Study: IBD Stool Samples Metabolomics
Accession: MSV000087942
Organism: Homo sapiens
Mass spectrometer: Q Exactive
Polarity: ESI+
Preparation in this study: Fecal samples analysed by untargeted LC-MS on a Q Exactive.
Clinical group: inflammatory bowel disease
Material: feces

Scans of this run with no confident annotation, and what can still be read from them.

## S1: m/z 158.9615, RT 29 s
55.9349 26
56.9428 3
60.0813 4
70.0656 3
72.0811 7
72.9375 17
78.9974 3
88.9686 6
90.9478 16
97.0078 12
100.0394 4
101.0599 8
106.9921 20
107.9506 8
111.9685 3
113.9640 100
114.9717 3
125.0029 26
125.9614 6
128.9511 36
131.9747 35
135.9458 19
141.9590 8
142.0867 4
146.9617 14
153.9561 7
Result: Reads as inorganic or metal-containing ion. (p = 0.80)

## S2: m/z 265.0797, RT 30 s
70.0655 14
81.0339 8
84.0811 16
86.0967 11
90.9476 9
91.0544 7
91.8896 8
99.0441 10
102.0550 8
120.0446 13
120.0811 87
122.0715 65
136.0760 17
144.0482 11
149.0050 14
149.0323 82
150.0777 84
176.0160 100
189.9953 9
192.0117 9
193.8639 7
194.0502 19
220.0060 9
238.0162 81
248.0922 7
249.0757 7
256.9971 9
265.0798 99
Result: The ion is C10H14N2NaO5+.

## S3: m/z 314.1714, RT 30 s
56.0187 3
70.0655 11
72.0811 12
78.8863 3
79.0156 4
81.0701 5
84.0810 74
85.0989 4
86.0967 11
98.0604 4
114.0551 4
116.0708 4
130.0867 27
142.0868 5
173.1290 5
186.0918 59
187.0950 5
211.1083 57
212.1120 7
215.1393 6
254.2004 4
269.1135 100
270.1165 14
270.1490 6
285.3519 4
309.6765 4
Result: Best ion formula, uncertain: C14H24N3O5+. (p = 0.66).
Fragment ions: 269.1135 = C12H17N2O5+ (C2H7N lost) | 215.1393 = C10H19N2O3+ (C4H5NO2 lost) | 211.1083 = C10H15N2O3+ (C4H9NO2 lost) | 186.0918 = C12H12NO+ (C2H12N2O4 lost) | 173.1290 = C8H17N2O2+ (C6H7NO3 lost) | 142.0868 = C7H12NO2+ (C7H12N2O3 lost) | 130.0867 = C6H12NO2+ (C8H12N2O3 lost) | 116.0708 = C5H10NO2+ (C9H14N2O3 lost) | 86.0967 = C5H12N+ | 84.0810 = C5H10N+ | 81.0701 = C6H9+ | 72.0811 = C4H10N+ | 70.0655 = C4H8N+

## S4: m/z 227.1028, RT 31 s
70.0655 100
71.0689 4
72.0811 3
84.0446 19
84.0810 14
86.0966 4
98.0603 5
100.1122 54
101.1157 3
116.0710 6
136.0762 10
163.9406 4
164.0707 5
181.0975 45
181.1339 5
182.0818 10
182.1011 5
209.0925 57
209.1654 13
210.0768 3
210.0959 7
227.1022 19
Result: [M+H]+ of C10H14N2O4; probably Cyclo(Pro-Glu), O=C(O)CCC1NC(=O)C2CCCN2C1=O or a near isomer. Likely class: Carboxylic acids and derivatives. (p = 0.71).
Structure candidates for C10H14N2O4 [M+H]+, most likely first: Cyclo(Pro-Glu), O=C(O)CCC1NC(=O)C2CCCN2C1=O: 0.71 | other: 0.29
Fragment ions: 227.1022 = precursor | 209.0925 = C10H13N2O3+ (H2O lost) | 182.0818 = C9H12NO3+ (CH3NO lost) | 181.0975 = C9H13N2O2+ (CH2O2 lost) | 164.0707 = C9H10NO2+ (CH5NO2 lost) | 136.0762 = C8H10NO+ (C2H5NO3 lost) | 116.0710 = C5H10NO2+ (C5H5NO2 lost) | 98.0603 = C5H8NO+ (C5H7NO3 lost) | 86.0966 = C5H12N+ (C5H3NO4 lost) | 84.0810 = C5H10N+ (C5H5NO4 lost) | 84.0446 = C4H6NO+ (C6H9NO3 lost) | 70.0655 = C4H8N+ (C6H7NO4 lost)

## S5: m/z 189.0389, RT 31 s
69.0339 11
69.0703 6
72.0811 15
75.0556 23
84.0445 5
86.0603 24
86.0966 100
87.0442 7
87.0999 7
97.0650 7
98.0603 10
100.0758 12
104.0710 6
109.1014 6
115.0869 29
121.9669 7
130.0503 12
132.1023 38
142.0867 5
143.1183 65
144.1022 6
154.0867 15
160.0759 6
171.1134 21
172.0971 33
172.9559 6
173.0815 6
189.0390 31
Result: Best ion formula, uncertain: C6H6N4NaO2+. This ion alone may not settle the call. Much of the strong signal is not assigned to this ion.

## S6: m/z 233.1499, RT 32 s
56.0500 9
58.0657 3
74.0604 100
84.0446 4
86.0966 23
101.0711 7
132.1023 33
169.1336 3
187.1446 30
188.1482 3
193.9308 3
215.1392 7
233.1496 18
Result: Likely formula C10H20N2O4 ([M+H]+, ion C10H21N2O4+). Likely class: Carboxylic acids and derivatives. (p = 0.98).
Structure candidates for C10H20N2O4 [M+H]+, most likely first: Threonylleucine, CC(C)CC(NC(=O)C(N)C(C)O)C(=O)O: 0.30 | Thr-Ile, CCC(C)C(NC(=O)C(N)C(C)O)C(=O)O: 0.10 | other: 0.60
Fragment ions: 233.1496 = precursor | 215.1392 = C10H19N2O3+ (H2O lost) | 187.1446 = C9H19N2O2+ (CH2O2 lost) | 132.1023 = C6H14NO2+ (C4H7NO2 lost) | 101.0711 = C4H9N2O+ (C6H12O3 lost) | 86.0966 = C5H12N+ (C5H9NO4 lost) | 74.0604 = C3H8NO+ (C7H13NO3 lost) | 56.0500 = C3H6N+ (C7H15NO4 lost)

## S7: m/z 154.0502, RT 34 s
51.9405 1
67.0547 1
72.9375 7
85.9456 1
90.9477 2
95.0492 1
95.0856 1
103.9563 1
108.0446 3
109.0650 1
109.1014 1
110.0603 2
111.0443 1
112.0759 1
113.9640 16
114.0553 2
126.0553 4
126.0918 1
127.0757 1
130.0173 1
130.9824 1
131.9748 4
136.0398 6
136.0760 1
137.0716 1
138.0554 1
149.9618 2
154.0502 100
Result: Likely formula C7H7NO3 ([M+H]+, ion C7H8NO3+).

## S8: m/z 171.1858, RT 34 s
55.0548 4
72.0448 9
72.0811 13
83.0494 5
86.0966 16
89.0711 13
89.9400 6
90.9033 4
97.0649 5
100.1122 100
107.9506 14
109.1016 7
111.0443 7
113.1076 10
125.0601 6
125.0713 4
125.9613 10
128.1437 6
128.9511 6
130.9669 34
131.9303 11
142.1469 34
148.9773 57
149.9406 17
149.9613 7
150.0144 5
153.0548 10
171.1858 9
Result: Likely formula C10H22N2 ([M+H]+, ion C10H23N2+). This scan alone may not settle the call. (p = 0.83).
Structure candidates for C10H22N2 [M+H]+, most likely first: N,N,N',N'-tetraethylethene-1,2-diamine, CCN(C=CN(CC)CC)CC: 0.16 | other: 0.84
Fragment ions: 171.1858 = precursor | 128.1437 = C8H18N+ (C2H5N lost) | 113.1076 = C6H13N2+ (C4H10 lost) | 100.1122 = C6H14N+ (C4H9N lost) | 86.0966 = C5H12N+ (C5H11N lost) | 72.0811 = C4H10N+ (C6H13N lost) | 55.0548 = C4H7+ (C6H16N2 lost)

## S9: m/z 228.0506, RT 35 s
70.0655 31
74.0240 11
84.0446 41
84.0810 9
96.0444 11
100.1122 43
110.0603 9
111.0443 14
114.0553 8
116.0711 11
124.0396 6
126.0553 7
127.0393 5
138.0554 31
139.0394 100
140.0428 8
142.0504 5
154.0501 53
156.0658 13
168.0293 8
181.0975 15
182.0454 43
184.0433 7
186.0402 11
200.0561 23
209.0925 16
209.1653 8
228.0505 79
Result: Likely formula C9H9NO6 ([M+H]+, ion C9H10NO6+). (p = 0.73).
Fragment ions: 228.0505 = precursor | 200.0561 = C8H10NO5+ (CO lost) | 186.0402 = C7H8NO5+ (C2H2O lost) | 182.0454 = C8H8NO4+ (CH2O2 lost) | 168.0293 = C7H6NO4+ (C2H4O2 lost) | 156.0658 = C7H10NO3+ (C2O3 lost) | 154.0501 = C7H8NO3+ (C2H2O3 lost) | 142.0504 = C6H8NO3+ (C3H2O3 lost) | 139.0394 = C7H7O3+ (C2H3NO3 lost) | 138.0554 = C7H8NO2+ (C2H2O4 lost) | 127.0393 = C6H7O3+ (C3H3NO3 lost) | 126.0553 = C6H8NO2+ (C3H2O4 lost) | 124.0396 = C6H6NO2+ (C3H4O4 lost) | 114.0553 = C5H8NO2+ (C4H2O4 lost) | 111.0443 = C6H7O2+ (C3H3NO4 lost) | 110.0603 = C6H8NO+ (C3H2O5 lost) | 96.0444 = C5H6NO+ (C4H4O5 lost) | 84.0446 = C4H6NO+ (C5H4O5 lost) | 74.0240 = C2H4NO2+ (C7H6O4 lost)

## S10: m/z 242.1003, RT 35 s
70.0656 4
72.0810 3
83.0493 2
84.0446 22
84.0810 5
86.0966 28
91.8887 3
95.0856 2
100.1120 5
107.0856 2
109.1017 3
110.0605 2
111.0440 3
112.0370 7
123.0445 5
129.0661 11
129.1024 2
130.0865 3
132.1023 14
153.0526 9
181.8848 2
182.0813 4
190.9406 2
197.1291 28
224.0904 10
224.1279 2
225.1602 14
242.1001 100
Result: The ion is C9H17NNaO5+. (p = 1.00).
Fragment ions: 242.1001 = precursor | 224.0904 = C9H15NNaO4+ (H2O lost) | 182.0813 = C9H12NO3+ (H5NaO2 lost) | 153.0526 = C6H10NaO3+ (C3H7NO2 lost) | 132.1023 = C6H14NO2+ (C3H3NaO3 lost) | 130.0865 = C6H12NO2+ (C3H5NaO3 lost) | 123.0445 = C7H7O2+ (C2H10NNaO3 lost) | 112.0370 = C3H7NNaO2+ (C6H10O3 lost) | 111.0440 = C6H7O2+ (C3H10NNaO3 lost) | 110.0605 = C6H8NO+ (C3H9NaO4 lost) | 109.1017 = C8H13+ (CH4NNaO5 lost) | 107.0856 = C8H11+ (CH6NNaO5 lost) | 100.1120 = C6H14N+ (C3H3NaO5 lost) | 95.0856 = C7H11+ (C2H6NNaO5 lost) | 86.0966 = C5H12N+ (C4H5NaO5 lost) | 84.0810 = C5H10N+ (C4H7NaO5 lost) | 84.0446 = C4H6NO+ (C5H11NaO4 lost) | 83.0493 = C5H7O+ (C4H10NNaO4 lost) | 72.0810 = C4H10N+ (C5H7NaO5 lost) | 70.0656 = C4H8N+ (C5H9NaO5 lost)

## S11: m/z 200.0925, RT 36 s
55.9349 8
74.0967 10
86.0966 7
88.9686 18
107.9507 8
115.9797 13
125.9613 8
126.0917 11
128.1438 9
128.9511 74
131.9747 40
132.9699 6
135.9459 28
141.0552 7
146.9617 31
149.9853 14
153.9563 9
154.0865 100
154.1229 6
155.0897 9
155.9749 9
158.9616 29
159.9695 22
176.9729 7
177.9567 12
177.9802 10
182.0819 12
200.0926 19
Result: Best ion formula, uncertain: C9H14NO4+. This scan alone may not settle the call. Much of the strong signal is not assigned to this ion.

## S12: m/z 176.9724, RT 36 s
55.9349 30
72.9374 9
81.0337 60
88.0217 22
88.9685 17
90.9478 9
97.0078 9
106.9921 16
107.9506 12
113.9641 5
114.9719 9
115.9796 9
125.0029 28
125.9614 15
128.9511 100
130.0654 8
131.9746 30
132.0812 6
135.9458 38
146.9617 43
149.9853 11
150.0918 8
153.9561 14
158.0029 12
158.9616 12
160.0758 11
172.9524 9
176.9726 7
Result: Reads as inorganic or metal-containing ion. (p = 0.80)

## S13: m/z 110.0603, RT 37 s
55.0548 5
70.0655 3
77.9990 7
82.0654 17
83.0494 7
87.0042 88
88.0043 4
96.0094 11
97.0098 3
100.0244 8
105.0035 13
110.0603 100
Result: Best ion formula, uncertain: C6H8NO+. This scan alone may not settle the call.

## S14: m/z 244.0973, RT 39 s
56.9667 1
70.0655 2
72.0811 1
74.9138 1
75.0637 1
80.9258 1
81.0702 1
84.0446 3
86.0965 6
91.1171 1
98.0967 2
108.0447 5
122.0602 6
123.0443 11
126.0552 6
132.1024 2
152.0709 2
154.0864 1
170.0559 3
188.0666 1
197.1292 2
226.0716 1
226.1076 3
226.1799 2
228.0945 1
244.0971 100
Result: Likely formula C14H13NO3 ([M+H]+, ion C14H14NO3+). (p = 0.81).
Fragment ions: 244.0971 = precursor | 152.0709 = C8H10NO2+ (C6H4O lost) | 126.0552 = C6H8NO2+ (C8H6O lost) | 123.0443 = C7H7O2+ (C7H7NO lost) | 122.0602 = C7H8NO+ (C7H6O2 lost) | 108.0447 = C6H6NO+ (C8H8O2 lost) | 84.0446 = C4H6NO+ (C10H8O2 lost) | 81.0702 = C6H9+ (C8H5NO3 lost) | 70.0655 = C4H8N+ (C10H6O3 lost)

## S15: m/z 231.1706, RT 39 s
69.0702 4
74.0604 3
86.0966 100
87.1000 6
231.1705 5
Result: [M+H]+ of C11H22N2O3; a weak lead is H-Ile-Val-OH, CCC(C)C(N)C(=O)NC(C(=O)O)C(C)C or something close to it. Likely class: Carboxylic acids and derivatives. (p = 0.52).
Structure candidates for C11H22N2O3 [M+H]+, most likely first: H-Ile-Val-OH, CCC(C)C(N)C(=O)NC(C(=O)O)C(C)C: 0.52 | Leucylvaline, CC(C)CC(N)C(=O)NC(C(=O)O)C(C)C: 0.06 | other: 0.42
Fragment ions: 231.1705 = precursor | 86.0966 = C5H12N+ (C6H11NO3 lost)

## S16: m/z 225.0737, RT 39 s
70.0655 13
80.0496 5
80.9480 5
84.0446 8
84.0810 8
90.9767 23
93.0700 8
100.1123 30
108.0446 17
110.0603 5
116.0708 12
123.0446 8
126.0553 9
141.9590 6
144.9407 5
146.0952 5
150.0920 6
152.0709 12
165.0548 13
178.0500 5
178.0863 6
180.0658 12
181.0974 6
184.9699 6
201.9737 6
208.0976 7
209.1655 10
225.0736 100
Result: Small ions: 152.0709 C8H10NO2+, 116.0708 C5H10NO2+, 108.0446 C6H6NO+, 93.0700 C7H9+, 84.0446 C4H6NO+, 80.0496 C5H6N+, 70.0655 C4H8N+. Possible markers: 84.0446 (glutamate or glutamine fragment), 70.0655 (proline immonium). No confident formula. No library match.

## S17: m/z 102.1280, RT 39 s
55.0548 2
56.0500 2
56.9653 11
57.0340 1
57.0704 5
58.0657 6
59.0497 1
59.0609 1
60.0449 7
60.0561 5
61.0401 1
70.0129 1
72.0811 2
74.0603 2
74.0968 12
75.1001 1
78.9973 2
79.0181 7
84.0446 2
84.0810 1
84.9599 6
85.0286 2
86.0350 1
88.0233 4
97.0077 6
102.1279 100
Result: Tentatively Triethylamine, CCN(CC)CC (C6H15N, [M+H]+).

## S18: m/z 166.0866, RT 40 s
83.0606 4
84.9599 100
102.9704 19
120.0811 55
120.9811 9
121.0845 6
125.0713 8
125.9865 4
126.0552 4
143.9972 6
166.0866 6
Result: The ion is C9H12NO2+. Much of the strong signal is not assigned to this ion.

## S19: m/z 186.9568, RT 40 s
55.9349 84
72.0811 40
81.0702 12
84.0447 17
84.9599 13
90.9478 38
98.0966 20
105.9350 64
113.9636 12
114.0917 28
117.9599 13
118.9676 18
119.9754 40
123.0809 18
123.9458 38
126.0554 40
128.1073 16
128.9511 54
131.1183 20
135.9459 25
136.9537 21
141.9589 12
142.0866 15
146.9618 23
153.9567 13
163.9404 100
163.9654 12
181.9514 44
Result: Reads as inorganic or metal-containing ion. (p = 0.80)
